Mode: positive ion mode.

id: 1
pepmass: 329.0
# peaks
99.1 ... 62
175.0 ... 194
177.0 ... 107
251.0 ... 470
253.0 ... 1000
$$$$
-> Likely inorganic or metal-containing ion. A better scan would help confirm this. It comes off at 2185 s. CE 35.

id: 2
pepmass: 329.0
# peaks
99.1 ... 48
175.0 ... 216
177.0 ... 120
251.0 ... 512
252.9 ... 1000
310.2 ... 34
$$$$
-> Likely inorganic or metal-containing ion. It comes off at 2188 s. CE 35.

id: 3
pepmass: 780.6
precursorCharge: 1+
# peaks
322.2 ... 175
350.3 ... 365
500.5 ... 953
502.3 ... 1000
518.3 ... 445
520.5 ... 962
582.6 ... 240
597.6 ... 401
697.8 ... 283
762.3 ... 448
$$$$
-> Tentative composition C42H80NNaO8P+. This ion alone may not settle the call. It comes off at 2191 s. CE 35.

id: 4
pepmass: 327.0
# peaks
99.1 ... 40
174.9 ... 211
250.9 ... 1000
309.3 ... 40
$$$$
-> Likely inorganic or metal-containing ion. It comes off at 2186 s. CE 35.

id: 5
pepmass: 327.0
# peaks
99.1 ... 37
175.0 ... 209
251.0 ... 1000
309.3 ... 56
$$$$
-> Likely inorganic or metal-containing ion. It comes off at 2189 s. CE 35.

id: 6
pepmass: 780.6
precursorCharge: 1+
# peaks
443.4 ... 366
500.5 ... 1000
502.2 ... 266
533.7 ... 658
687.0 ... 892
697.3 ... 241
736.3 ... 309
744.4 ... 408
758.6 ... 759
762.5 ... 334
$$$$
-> Tentative composition C42H80NNaO8P+. This ion alone may not settle the call. It comes off at 2192 s. CE 35.

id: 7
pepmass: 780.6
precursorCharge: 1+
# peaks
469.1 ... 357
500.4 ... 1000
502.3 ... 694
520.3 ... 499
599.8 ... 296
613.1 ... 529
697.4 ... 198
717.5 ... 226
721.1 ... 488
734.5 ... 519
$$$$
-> Tentative composition C42H80NNaO8P+. This ion alone may not settle the call. It comes off at 2188 s. CE 35.

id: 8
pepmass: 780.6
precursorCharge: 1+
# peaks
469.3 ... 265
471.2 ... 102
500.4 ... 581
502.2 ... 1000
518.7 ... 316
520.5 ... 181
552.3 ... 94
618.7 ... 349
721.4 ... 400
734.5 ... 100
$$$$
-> Tentative composition C42H80NNaO8P+. This ion alone may not settle the call. It comes off at 2186 s. CE 35.

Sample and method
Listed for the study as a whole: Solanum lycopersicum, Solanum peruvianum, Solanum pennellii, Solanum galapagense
Instrument: LTQ-FT (Thermo Fisher Scientific)
Run details: cultivar: LA0716; tissue: fruit; organism: Solanum pennellii
Data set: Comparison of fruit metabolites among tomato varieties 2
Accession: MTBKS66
